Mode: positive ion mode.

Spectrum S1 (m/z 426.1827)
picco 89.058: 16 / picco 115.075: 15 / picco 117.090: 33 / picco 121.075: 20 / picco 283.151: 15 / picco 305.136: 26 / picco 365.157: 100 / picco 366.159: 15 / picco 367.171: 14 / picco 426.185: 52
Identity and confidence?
Fragments with one fitting formula: 115.075 C6H11O2+. It comes off at 3.1 min.

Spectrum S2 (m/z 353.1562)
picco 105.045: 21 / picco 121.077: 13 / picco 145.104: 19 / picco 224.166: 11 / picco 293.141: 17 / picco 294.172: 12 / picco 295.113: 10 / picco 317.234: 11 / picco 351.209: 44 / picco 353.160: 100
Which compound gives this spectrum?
Fragments with one fitting formula: 105.045 C6H5N2+. It comes off at 3.1 min.

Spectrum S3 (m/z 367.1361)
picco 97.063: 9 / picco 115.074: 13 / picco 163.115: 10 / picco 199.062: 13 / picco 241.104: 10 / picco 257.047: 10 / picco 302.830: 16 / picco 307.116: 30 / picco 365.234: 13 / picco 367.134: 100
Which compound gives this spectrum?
Best ion formula, uncertain: C16H24NaO8+. It comes off at 3.1 min.

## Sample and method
Species: Homo sapiens
MS platform: maXis
Preparation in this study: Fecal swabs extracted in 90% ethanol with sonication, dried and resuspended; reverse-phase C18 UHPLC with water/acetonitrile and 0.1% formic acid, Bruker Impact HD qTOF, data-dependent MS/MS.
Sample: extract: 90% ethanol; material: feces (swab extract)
Dataset: AMG 500 09202016
